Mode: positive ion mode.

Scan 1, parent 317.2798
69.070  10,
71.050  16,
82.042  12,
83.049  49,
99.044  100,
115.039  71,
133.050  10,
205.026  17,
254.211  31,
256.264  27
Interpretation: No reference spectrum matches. Candidate ion formulas, none certain: C17H37N2O3+ 0.48. Low-mass fragments fit 115.039 C5H7O3+, 99.044 C5H7O2+, 83.049 C5H7O+, 71.050 C4H7O+, 69.070 C5H9+. Retention 210 s.

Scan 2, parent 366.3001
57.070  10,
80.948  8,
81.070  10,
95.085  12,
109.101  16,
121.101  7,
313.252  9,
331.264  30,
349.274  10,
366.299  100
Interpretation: Ion formula probably C20H41NNaO3+. This ion alone may not settle the call. Retention 243 s.
Assigned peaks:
- 57.070 C4H9+
- 81.070 C6H9+
- 95.085 C7H11+
- 109.101 C8H13+
- 121.101 C9H13+
- 366.299 C20H41NNaO3+ (precursor)

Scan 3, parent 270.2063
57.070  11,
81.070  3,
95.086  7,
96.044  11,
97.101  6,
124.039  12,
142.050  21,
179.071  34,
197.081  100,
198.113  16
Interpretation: Ion formula probably C15H28NO3+. This scan alone may not settle the call. Retention 195 s.

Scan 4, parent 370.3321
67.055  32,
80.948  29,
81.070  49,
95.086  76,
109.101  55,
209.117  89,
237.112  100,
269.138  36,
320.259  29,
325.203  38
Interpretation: Ion formula probably C22H44NO3+. Retention 250 s.
Assigned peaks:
- 67.055 C5H7+
- 81.070 C6H9+
- 95.086 C7H11+
- 109.101 C8H13+

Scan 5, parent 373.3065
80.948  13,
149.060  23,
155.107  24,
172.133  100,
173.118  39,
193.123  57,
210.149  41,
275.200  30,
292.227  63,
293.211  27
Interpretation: Ion formula probably C20H41N2O4+. This ion alone may not settle the call. Retention 177 s.
Assigned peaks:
- 149.060 C9H9O2+
- 155.107 C9H15O2+
- 172.133 C9H18NO2+
- 173.118 C9H17O3+
- 193.123 C12H17O2+ (loss of C8H24N2O2)
- 292.227 C18H30NO2+ (loss of C2H11NO2)

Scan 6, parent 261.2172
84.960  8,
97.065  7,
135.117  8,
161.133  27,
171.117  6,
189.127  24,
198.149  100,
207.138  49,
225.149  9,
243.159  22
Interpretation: Ion formula probably C13H29N2O3+. This ion alone may not settle the call. Retention 152 s.
Assigned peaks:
- 97.065 C6H9O+ (loss of C7H20N2O2)
- 135.117 C10H15+ (loss of C3H14N2O3)
- 161.133 C12H17+ (loss of CH12N2O3)
- 198.149 C11H20NO2+ (loss of C2H9NO)

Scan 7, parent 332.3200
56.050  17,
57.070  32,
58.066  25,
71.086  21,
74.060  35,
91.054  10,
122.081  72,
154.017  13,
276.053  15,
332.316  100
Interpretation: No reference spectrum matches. No confident formula. Low-mass fragments fit 122.081 C4H12NO3+, 91.054 C7H7+, 74.060 C3H8NO+, 71.086 C5H11+, 58.066 C3H8N+, 57.070 C4H9+, 56.050 C3H6N+. Retention 248 s.

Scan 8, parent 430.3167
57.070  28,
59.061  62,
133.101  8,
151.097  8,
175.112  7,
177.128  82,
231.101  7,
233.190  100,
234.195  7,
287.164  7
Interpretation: Ion formula probably C23H44NO6+. This ion alone may not settle the call. Retention 273 s.
Assigned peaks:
- 57.070 C4H9+
- 133.101 C10H13+
- 151.097 C6H15O4+
- 175.112 C12H15O+
- 177.128 C12H17O+
- 231.101 C14H15O3+ (loss of C9H29NO3)
- 233.190 C16H25O+ (loss of C7H19NO5)

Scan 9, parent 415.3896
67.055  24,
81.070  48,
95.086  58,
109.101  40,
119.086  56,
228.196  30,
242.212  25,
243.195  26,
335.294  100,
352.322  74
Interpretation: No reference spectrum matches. Candidate ion formulas, none certain: C24H51N2O3+ 0.47. Low-mass fragments fit 119.086 C9H11+, 109.101 C8H13+, 95.086 C7H11+, 81.070 C6H9+, 67.055 C5H7+. Retention 273 s.

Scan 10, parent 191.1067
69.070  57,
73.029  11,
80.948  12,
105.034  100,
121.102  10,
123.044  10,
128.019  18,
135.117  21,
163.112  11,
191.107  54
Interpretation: Likely formula C12H14O2 ([M+H]+, ion C12H15O2+). Class: Benzene and substituted derivatives. Retention 227 s.
Assigned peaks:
- 69.070 C5H9+ (loss of C7H6O2)
- 73.029 C3H5O2+ (loss of C9H10)
- 105.034 C7H5O+ (loss of C5H10O)
- 121.102 C9H13+ (loss of C3H2O2)
- 123.044 C7H7O2+ (loss of C5H8)
- 135.117 C10H15+ (loss of C2O2)
- 163.112 C11H15O+ (loss of CO)
- 191.107 C12H15O2+ (precursor)

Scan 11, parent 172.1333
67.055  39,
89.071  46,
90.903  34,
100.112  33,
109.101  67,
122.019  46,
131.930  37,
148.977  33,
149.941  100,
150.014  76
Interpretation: Ion formula probably C9H18NO2+. Some main peaks are unassigned, so the spectrum may be mixed. Retention 217 s.

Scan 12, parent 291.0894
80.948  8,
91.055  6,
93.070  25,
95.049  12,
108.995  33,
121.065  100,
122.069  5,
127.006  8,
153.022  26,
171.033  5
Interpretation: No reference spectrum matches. Candidate ion formulas, none certain: C12H19O6S+ 0.73; C14H16N2O3P+ 0.20. If right, neutral C12H18O6S, [M+H]+. Assuming C12H19O6S+: fragments: 171.033 C4H11O5S+, 153.022 C4H9O4S+, 127.006 C2H7O4S+, 121.065 C8H9O+, 108.995 C2H5O3S+, 95.049 C6H7O+, 93.070 C7H9+, 91.055 C7H7+. Retention 233 s.

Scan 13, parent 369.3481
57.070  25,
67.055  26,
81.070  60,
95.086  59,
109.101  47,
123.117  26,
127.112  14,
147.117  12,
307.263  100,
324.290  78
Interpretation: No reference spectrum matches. Candidate ion formulas, none certain: C22H45N2O2+ 0.37. Neutral losses: C2H7N to 324.290. Low-mass fragments fit 147.117 C11H15+, 127.112 C8H15O+, 123.117 C9H15+, 109.101 C8H13+, 95.086 C7H11+, 81.070 C6H9+, 67.055 C5H7+, 57.070 C4H9+. Retention 283 s.

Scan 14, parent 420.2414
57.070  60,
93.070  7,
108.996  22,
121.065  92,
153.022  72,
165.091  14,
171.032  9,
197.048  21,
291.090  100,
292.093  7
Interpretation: [M+NH4]+ of C20H34O6S, probably entsufon, CC(C)(C)CC(C)(C)c1ccc(OCCOCCOCCS(=O)(=O)O)cc1. Class: Benzene and substituted derivatives. Retention 232 s.
Assigned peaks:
- 57.070 C4H9+ (piece *C(C)(C)C)
- 93.070 C7H9+
- 108.996 C2H5O3S+
- 121.065 C8H9O+
- 153.022 C4H9O4S+ (piece *CCOCCS(=O)(=O)O)
- 165.091 C10H13O2+
- 171.032 C4H11O5S+ (piece *OCCOCCS(=O)(=O)O)
- 197.048 C6H13O5S+ (piece *CCOCCOCCS(=O)(=O)O)
- 291.090 C12H19O6S+ (piece *c1ccc(OCCOCCOCCS(=O)(=O)O)cc1)
Candidates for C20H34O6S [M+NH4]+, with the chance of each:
- entsufon, CC(C)(C)CC(C)(C)c1ccc(OCCOCCOCCS(=O)(=O)O)cc1 (0.80)
- none of these (0.20)

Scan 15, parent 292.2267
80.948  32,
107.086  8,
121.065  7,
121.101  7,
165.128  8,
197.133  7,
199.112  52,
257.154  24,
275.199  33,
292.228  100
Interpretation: Ion formula probably C18H30NO2+. Retention 228 s.

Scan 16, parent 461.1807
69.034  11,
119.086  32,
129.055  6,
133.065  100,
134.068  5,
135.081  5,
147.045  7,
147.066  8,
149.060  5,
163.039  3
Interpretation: Ion formula probably C24H29O9+. Retention 193 s.
Assigned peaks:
- 69.034 C4H5O+
- 119.086 C9H11+
- 129.055 C6H9O3+
- 133.065 C9H9O+
- 135.081 C9H11O+
- 147.045 C9H7O2+
- 147.066 C6H11O4+
- 149.060 C9H9O2+

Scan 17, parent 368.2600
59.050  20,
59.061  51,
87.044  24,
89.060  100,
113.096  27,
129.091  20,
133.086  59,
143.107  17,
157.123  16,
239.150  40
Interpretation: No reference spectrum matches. No confident formula. Low-mass fragments fit 157.123 C9H17O2+, 143.107 C8H15O2+, 133.086 C6H13O3+, 129.091 C7H13O2+, 89.060 C4H9O2+, 87.044 C4H7O2+, 59.061 C2H7N2+, 59.050 C3H7O+. Often a marker: 133.086 (polyethylene glycol unit), 89.060 (polyethylene glycol unit); isomers are possible. Retention 158 s.

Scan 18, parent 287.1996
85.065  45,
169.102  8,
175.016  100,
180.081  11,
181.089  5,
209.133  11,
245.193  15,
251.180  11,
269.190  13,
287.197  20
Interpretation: Ion formula probably C19H27O2+. Some main peaks are unassigned, so the spectrum may be mixed. Retention 258 s.

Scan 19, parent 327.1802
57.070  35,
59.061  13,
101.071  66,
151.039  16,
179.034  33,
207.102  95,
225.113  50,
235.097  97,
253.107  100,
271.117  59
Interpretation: Likely formula C17H26O6 ([M+H]+, ion C17H27O6+). Retention 198 s.
Assigned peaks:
- 57.070 C4H9+
- 151.039 C8H7O3+ (loss of C9H20O3)
- 179.034 C9H7O4+ (loss of C8H20O2)
- 207.102 C12H15O3+ (loss of C5H12O3)
- 225.113 C12H17O4+ (loss of C5H10O2)
- 253.107 C13H17O5+ (loss of C4H10O)
- 271.117 C13H19O6+ (loss of C4H8)

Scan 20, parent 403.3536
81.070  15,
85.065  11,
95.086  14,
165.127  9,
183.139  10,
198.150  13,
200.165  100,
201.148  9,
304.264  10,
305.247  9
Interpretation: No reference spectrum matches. Candidate ion formulas, none certain: C22H47N2O4+ 0.33. Low-mass fragments fit 95.086 C7H11+, 85.065 C5H9O+, 81.070 C6H9+. Retention 189 s.

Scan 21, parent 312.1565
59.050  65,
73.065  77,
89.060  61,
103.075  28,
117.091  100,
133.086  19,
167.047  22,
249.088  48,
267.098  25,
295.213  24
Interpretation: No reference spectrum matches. No confident formula. Neutral losses: C2H7N to 267.098. Low-mass fragments fit 117.091 C6H13O2+, 103.075 C5H11O2+, 89.060 C4H9O2+, 73.065 C4H9O+, 59.050 C3H7O+. Often a marker: 89.060 (polyethylene glycol unit); isomers are possible. Retention 140 s.

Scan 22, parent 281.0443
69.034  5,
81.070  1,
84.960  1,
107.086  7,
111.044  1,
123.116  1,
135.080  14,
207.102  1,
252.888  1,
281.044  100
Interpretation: Ion formula probably C16H9O5+. Possibly formed in the source. Retention 164 s.

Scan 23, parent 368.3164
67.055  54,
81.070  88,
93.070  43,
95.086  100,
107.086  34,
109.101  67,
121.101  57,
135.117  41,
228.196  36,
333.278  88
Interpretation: Tentatively the lipid FA 20:1 amide of glycine (C22H41NO3, [M+H]+). Retention 209 s.
Assigned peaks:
- 67.055 C5H7+
- 81.070 C6H9+
- 93.070 C7H9+
- 95.086 C7H11+
- 107.086 C8H11+
- 109.101 C8H13+
- 121.101 C9H13+
- 135.117 C10H15+
- 228.196 C13H26NO2+ (loss of C9H16O)
- 333.278 C22H37O2+ (loss of H2O + NH3)

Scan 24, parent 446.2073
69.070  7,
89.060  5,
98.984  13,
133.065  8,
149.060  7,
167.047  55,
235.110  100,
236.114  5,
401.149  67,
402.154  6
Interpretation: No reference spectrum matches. No confident formula. Neutral losses: C2H7N to 401.149. Low-mass fragments fit 89.060 C4H9O2+, 69.070 C5H9+. Retention 180 s.

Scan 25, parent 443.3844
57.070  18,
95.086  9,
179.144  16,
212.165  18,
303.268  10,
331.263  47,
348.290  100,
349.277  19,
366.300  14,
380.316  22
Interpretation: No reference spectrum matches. Candidate ion formulas, none certain: C25H51N2O4+ 0.28. Low-mass fragments fit 95.086 C7H11+, 57.070 C4H9+. Retention 276 s.

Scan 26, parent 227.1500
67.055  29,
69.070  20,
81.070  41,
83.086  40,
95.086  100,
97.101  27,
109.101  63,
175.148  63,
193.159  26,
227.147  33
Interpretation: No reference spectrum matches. No confident formula. Low-mass fragments fit 109.101 C8H13+, 97.101 C7H13+, 95.086 C7H11+. Retention 197 s.

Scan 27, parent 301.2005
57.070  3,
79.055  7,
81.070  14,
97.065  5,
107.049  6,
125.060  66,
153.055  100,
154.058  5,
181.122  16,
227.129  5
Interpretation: Ion formula probably C16H29O5+. This ion alone may not settle the call. Retention 255 s.
Assigned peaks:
- 79.055 C6H7+
- 81.070 C6H9+
- 97.065 C6H9O+
- 107.049 C7H7O+ (loss of C9H22O4)
- 125.060 C7H9O2+ (loss of C9H20O3)
- 153.055 C8H9O3+ (loss of C8H20O2)
- 181.122 C11H17O2+ (loss of C5H12O3)
- 227.129 C12H19O4+ (loss of C4H10O)

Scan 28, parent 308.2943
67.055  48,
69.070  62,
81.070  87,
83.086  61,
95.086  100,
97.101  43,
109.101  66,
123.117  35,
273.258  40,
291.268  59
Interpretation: Likely formula C20H37NO ([M+H]+, ion C20H38NO+). Retention 270 s.
Assigned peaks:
- 67.055 C5H7+
- 69.070 C5H9+
- 81.070 C6H9+
- 83.086 C6H11+
- 95.086 C7H11+
- 97.101 C7H13+
- 109.101 C8H13+ (loss of C12H25NO)
- 123.117 C9H15+ (loss of C11H23NO)
- 273.258 C20H33+ (loss of H2O + NH3)
- 291.268 C20H35O+ (loss of NH3)

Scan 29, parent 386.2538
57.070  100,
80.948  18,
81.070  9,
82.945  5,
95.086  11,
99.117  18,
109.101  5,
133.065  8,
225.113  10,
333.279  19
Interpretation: Ion formula probably C20H36NO6+. Retention 266 s.
Assigned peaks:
- 57.070 C4H9+
- 81.070 C6H9+
- 95.086 C7H11+
- 99.117 C7H15+
- 109.101 C8H13+
- 133.065 C9H9O+
- 225.113 C12H17O4+ (loss of C8H19NO2)

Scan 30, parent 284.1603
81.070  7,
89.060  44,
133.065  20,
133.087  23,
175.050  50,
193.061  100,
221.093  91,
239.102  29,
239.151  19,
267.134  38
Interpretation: Ion formula probably C13H22N3O4+. Retention 173 s.
Assigned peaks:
- 81.070 C6H9+
- 89.060 C4H9O2+ (loss of C9H13N3O2)
- 133.065 C9H9O+ (loss of C4H13N3O3)
- 133.087 C6H13O3+ (loss of C7H9N3O)
- 221.093 C11H13N2O3+ (loss of C2H9NO)
- 239.102 C11H15N2O4+ (loss of C2H7N)
- 267.134 C13H19N2O4+ (loss of NH3)
Candidates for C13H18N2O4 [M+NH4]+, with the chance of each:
- N,N-bis(ethoxycarbonyl)-4-methyl-1,3-phenylenediamine, CCOC(=O)Nc1ccc(C)c(NC(=O)OCC)c1 (0.30)
- diethyl 2,2-bis(2-cyanoethyl)propanedioate, CCOC(=O)C(CCC#N)(CCC#N)C(=O)OCC (0.06)
- none of these (0.64)

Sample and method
Source given for the study: environmental samples
Acquired on: Q Exactive
Preparation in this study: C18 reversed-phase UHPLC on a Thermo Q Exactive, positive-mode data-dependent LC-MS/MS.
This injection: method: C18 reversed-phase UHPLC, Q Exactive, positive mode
Data set: EMP 500 Metabolomics
Keywords: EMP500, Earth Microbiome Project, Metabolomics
